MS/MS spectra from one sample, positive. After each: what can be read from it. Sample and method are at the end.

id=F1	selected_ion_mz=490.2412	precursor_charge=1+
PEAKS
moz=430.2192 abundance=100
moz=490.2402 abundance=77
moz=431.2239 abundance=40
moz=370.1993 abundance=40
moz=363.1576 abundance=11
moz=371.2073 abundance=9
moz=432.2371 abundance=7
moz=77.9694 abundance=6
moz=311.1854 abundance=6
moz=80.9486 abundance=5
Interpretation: C24H37NNaO8+; most likely C24H37NO8 as [M+Na]+. No structure assigned. (p = 0.70). Retention time: 278 s.
Peak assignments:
  490.2402 precursor
  430.2192 C22H33NNaO6+ (C2H4O2 lost)
  371.2073 C19H31O7+
  370.1993 C20H29NNaO4+
  311.1854 C17H27O5+

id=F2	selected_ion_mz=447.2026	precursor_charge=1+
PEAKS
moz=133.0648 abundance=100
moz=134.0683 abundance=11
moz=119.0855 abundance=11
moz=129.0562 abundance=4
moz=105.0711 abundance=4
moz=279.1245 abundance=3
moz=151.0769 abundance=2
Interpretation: C24H31O8+; most likely C24H30O8 as [M+H]+. No structure assigned. (p = 0.89). Retention time: 261 s.
Peak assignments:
  133.0648 C9H9O+
  119.0855 C9H11+

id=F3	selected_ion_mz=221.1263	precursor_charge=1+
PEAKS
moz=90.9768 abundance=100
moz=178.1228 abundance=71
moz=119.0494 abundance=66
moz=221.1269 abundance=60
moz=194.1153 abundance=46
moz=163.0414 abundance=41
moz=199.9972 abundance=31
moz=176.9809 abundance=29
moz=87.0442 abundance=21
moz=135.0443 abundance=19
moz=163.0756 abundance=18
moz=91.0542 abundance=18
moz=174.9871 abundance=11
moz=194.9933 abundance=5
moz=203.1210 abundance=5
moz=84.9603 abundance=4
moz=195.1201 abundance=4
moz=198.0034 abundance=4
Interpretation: Precursor loses HCN to 194.1153. Low-mass fragments fit 87.0442 C4H7O2+. No formula scored well. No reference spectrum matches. Retention time: 140 s.

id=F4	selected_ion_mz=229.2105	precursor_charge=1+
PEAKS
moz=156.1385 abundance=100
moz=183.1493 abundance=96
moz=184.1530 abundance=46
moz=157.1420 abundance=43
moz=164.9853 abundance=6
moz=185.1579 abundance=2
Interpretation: Tentative composition C12H26N3O+. The selected precursor is its M+1 isotope peak. (p = 0.84). Retention time: 171 s.

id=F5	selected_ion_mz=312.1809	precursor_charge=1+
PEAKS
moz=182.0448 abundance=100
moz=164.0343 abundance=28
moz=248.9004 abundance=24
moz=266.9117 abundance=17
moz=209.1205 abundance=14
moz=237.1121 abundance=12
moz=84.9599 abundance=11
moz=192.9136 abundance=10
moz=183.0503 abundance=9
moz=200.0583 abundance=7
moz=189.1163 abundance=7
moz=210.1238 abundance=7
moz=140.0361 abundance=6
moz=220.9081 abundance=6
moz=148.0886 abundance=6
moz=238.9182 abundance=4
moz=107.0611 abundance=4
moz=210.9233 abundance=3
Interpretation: Tentative composition C16H26NO5+. Another ion of the same compound would help confirm this. (p = 0.64). Retention time: 271 s.
Peak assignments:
  237.1121 C13H17O4+ (C3H9NO lost)
  209.1205 C15H15N+•
  182.0448 C8H8NO4+
  164.0343 C8H6NO3+

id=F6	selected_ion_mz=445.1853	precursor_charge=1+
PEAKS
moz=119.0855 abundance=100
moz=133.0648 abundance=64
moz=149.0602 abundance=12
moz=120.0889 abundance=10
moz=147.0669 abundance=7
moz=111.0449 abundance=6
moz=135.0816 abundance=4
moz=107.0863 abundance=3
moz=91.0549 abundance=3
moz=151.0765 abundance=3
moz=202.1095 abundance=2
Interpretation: C24H29O8+; most likely C24H28O8 as [M+H]+. No structure assigned. (p = 0.75). Retention time: 240 s.
Peak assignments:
  149.0602 C9H9O2+
  133.0648 C9H9O+
  119.0855 C9H11+
  111.0449 C6H7O2+

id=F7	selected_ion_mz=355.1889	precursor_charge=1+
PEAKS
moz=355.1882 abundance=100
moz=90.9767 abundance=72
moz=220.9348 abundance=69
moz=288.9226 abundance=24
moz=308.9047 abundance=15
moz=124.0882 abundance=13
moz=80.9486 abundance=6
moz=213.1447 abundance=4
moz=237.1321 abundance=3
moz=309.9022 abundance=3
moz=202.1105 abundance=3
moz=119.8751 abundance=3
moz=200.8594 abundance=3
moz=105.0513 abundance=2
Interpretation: Tentative composition C20H28NaO4+. Another ion of the same compound would help confirm this. Much of the strong signal is not assigned to this ion. Retention time: 268 s.

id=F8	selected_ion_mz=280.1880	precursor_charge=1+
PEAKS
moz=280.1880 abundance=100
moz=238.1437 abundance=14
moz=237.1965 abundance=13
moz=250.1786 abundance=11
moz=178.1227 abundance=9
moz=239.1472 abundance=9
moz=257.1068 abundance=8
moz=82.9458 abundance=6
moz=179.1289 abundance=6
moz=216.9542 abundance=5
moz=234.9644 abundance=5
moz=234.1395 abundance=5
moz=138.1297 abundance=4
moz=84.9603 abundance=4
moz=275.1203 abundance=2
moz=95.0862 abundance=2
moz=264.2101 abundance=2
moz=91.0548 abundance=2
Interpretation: Low-mass fragments fit 95.0862 C7H11+. No formula scored well. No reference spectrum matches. Retention time: 241 s.

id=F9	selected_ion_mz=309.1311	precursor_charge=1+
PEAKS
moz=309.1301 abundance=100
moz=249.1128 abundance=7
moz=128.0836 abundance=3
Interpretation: Tentative composition C14H22NaO6+. Another ion of the same compound would help confirm this. (p = 0.86). Retention time: 212 s.
Peak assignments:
  309.1301 precursor
  249.1128 C14H17O4+ (H5NaO2 lost)

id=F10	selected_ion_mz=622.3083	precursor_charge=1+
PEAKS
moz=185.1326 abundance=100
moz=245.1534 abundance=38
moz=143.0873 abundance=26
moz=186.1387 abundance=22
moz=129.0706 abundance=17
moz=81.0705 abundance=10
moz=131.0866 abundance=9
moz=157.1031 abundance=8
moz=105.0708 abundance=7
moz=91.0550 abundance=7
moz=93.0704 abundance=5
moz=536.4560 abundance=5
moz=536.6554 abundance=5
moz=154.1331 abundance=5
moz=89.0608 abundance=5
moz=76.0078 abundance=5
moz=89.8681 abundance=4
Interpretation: Tentative composition C28H48NO14+. Likely class: Prenol lipids. (p = 0.76). Retention time: 280 s.
Possible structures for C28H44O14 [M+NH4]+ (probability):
  C=C(C(=O)OC)C1CCC2(C)C(OC3OC(CO)C(O)C(O)C3O)CCC(=C)C2C1OC1OC(CO)C(O)C(O)C1O (in silico), p=7%
  C=C(C(=O)OC)C1CCC2(C)C(OC3OC(CO)C(OC4OC(CO)C(O)C(O)C4O)C(O)C3O)CCC(=C)C2C1O (in silico), p=3%
  not listed, p=90%
Peak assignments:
  245.1534 C16H21O2+
  185.1326 C14H17+
  131.0866 C10H11+
  129.0706 C10H9+
  105.0708 C8H9+
  93.0704 C7H9+
  91.0550 C7H7+
  89.0608 C4H9O2+
  81.0705 C6H9+

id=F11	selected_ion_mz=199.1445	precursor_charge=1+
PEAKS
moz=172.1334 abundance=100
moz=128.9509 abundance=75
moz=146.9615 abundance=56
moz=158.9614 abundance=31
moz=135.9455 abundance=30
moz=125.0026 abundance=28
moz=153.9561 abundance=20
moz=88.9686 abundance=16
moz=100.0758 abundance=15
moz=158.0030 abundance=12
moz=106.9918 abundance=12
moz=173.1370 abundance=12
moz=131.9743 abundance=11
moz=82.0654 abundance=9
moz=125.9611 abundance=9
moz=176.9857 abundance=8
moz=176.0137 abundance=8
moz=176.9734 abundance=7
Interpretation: Tentative composition C10H19N2O2+. Another ion of the same compound would help confirm this. Much of the strong signal is not assigned to this ion. Retention time: 139 s.

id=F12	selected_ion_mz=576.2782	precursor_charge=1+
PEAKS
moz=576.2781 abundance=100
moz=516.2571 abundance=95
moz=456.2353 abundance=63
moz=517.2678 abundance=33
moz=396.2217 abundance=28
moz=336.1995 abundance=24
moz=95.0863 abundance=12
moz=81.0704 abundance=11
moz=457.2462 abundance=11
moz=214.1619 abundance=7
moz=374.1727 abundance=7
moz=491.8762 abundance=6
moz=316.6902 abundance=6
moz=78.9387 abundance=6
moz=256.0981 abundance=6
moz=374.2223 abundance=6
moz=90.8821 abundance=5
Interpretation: Precursor loses C2H4O2 to 516.2571. Low-mass fragments fit 95.0863 C7H11+, 81.0704 C6H9+. No formula scored well. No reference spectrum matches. Retention time: 287 s.

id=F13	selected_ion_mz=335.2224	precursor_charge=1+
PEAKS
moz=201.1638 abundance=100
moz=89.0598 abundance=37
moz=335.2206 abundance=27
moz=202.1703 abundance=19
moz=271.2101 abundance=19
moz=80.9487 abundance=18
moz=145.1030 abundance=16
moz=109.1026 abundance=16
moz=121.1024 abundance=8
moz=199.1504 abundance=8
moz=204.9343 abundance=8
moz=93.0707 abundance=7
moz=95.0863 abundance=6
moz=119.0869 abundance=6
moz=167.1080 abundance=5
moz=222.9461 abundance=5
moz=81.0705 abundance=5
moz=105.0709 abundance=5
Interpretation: C20H31O4+; most likely C20H30O4 as [M+H]+. No structure assigned. A better scan would help confirm this. (p = 0.88). Retention time: 282 s.
Possible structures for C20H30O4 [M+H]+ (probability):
  C=CC1(C)CC(O)C2(CCC3C(C)(C(=O)O)CCCC3(C)C2=O)C1, p=21%
  CC1(C(=O)O)CCCC2(C)C3CCC4CC3(CCC12)CC4C(=O)O, p=9%
  Agathic acid, C=C1CCC2C(C)(C(=O)O)CCCC2(C)C1CCC(C)=CC(=O)O, p=5%
  CC12CCC3C4(C)CCCC(C)(C(=O)O)C4CCC3(C1)C(O)C2=O, p=4%
  CC1C(=O)C23CCC4C(C)(C(=O)O)CCCC4(C)C2(O)CCC1C3, p=3%
  not listed, p=58%
Peak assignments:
  335.2206 precursor
  201.1638 C15H21+
  105.0709 C8H9+
  95.0863 C7H11+
  93.0707 C7H9+
  81.0705 C6H9+

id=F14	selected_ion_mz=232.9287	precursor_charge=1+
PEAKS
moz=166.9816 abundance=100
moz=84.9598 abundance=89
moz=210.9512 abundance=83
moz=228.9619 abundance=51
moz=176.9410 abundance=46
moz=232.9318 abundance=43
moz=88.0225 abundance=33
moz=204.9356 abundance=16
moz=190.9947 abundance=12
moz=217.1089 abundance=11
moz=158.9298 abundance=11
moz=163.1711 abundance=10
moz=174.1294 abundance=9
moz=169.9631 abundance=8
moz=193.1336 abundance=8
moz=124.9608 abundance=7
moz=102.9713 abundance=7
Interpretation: Likely inorganic or metal-containing ion. (p = 0.80). Retention time: 146 s.

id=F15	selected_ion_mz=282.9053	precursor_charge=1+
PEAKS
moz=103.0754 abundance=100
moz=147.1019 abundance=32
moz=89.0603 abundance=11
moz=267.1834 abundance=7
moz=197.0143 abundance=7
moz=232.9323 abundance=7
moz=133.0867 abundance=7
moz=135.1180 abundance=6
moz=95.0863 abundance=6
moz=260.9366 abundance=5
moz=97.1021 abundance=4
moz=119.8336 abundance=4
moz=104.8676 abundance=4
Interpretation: No formula scored well. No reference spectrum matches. Retention time: 131 s.

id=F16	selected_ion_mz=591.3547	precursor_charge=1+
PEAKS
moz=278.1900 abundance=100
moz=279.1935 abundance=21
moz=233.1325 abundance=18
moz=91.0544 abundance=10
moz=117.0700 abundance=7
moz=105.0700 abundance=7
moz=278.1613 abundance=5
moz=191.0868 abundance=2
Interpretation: Low-mass fragments fit 117.0700 C9H9+, 105.0700 C8H9+, 91.0544 C7H7+. No formula scored well. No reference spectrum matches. Retention time: 227 s.

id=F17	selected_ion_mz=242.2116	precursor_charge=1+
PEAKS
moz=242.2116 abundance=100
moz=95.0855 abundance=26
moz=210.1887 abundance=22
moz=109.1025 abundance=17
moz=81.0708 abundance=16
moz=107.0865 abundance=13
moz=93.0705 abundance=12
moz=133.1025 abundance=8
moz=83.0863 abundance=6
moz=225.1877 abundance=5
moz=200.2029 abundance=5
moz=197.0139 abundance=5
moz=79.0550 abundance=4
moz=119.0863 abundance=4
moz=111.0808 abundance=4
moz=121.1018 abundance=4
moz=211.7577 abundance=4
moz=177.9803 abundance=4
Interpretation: Composition C14H28NO2+; not identified further. A better scan would help confirm this. (p = 0.92). Retention time: 242 s.
Peak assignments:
  242.2116 precursor
  121.1018 C9H13+
  119.0863 C9H11+
  111.0808 C7H11O+
  107.0865 C8H11+
  95.0855 C7H11+
  93.0705 C7H9+
  83.0863 C6H11+
  81.0708 C6H9+
  79.0550 C6H7+

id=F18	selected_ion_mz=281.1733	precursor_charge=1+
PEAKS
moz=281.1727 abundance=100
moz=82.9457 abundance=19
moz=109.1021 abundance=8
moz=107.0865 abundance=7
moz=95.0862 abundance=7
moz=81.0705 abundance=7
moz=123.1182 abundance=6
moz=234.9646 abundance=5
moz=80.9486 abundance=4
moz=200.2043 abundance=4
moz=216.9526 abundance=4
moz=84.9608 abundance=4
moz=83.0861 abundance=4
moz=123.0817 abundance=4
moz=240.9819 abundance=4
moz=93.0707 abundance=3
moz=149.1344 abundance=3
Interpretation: Low-mass fragments fit 109.1021 C8H13+, 95.0862 C7H11+, 83.0861 C6H11+, 81.0705 C6H9+. No formula scored well. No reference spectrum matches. Retention time: 286 s.

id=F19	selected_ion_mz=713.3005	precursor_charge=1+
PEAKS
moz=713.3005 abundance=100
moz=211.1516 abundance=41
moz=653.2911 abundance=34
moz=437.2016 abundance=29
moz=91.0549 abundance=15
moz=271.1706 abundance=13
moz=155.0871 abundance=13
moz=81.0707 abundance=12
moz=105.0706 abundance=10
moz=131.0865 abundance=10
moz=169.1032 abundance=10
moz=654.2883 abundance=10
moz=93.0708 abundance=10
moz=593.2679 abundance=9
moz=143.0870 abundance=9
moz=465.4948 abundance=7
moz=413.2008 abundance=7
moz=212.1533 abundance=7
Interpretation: Low-mass fragments fit 131.0865 C10H11+, 105.0706 C8H9+, 93.0708 C7H9+, 91.0549 C7H7+, 81.0707 C6H9+. No formula scored well. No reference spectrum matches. Retention time: 288 s.

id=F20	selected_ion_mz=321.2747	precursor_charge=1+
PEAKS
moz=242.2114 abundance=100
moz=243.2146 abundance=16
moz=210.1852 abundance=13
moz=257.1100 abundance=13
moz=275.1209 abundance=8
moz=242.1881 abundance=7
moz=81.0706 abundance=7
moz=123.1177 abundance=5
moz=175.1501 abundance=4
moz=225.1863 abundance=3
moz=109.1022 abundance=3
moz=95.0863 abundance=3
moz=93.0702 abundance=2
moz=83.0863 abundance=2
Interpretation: Low-mass fragments fit 81.0706 C6H9+. Tentative formulas, best first: C16H37N2O4+ (score 0.10, explains 63%). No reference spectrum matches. Retention time: 241 s.

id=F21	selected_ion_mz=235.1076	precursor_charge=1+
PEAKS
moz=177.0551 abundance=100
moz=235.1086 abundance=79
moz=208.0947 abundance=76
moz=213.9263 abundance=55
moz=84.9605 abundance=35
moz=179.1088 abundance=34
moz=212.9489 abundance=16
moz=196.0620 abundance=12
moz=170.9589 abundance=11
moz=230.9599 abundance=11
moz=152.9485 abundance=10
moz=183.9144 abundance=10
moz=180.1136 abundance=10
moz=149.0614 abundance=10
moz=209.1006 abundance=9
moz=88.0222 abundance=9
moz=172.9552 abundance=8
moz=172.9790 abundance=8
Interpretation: Tentative composition C12H15N2O3+. A better scan would help confirm this. Retention time: 128 s.

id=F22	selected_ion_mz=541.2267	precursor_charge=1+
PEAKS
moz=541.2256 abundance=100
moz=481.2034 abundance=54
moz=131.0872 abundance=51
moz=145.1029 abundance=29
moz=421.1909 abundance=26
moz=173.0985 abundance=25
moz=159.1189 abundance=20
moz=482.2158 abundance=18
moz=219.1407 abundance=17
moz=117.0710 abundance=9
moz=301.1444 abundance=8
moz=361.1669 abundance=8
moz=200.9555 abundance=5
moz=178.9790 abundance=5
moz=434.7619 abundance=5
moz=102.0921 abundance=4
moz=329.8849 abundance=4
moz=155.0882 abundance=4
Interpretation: Tentative composition C24H38NaO12+. A better scan would help confirm this. Retention time: 271 s.

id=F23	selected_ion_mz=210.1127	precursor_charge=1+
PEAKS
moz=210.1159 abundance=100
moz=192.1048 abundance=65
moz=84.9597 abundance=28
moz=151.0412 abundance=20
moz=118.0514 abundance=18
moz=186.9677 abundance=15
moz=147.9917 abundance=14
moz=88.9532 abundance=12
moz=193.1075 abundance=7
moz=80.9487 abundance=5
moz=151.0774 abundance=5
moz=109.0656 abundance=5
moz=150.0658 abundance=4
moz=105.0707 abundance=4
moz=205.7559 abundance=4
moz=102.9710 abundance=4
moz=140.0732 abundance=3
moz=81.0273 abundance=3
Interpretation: Low-mass fragments fit 109.0656 C7H9O+, 105.0707 C8H9+. No formula scored well. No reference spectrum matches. Retention time: 96 s.

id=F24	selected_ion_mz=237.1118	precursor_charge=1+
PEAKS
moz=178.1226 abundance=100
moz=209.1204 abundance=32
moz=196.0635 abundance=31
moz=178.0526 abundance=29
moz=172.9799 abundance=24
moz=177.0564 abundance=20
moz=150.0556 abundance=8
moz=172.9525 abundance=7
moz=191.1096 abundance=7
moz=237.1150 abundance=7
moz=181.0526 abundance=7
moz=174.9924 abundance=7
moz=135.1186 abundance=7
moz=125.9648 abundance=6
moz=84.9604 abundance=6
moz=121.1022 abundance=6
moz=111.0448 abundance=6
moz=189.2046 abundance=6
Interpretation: Tentative composition C13H17O4+. This spectrum alone may not be enough to confirm it. Much of the strong signal is not assigned to this ion. Retention time: 274 s.

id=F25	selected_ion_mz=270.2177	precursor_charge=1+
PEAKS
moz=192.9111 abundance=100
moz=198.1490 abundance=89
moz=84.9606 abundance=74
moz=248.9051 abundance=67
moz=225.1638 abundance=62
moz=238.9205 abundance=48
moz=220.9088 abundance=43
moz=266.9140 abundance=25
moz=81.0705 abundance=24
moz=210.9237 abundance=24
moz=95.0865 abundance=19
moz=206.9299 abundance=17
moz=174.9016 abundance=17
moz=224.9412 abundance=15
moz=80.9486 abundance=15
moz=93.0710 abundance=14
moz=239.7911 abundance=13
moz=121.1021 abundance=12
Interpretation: Low-mass fragments fit 121.1021 C9H13+, 95.0865 C7H11+, 81.0705 C6H9+. No formula scored well. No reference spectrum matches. Retention time: 189 s.

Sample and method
Sample origin: Zea mays
Mass spectrometer: Q-Exactive
Preparation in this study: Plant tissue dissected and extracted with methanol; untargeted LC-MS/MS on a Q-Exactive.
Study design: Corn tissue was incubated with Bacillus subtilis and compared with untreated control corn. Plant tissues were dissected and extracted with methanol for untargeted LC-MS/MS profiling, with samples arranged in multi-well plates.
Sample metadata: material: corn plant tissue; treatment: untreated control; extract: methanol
Project: Corn-Bacillus Interaction V
Accession: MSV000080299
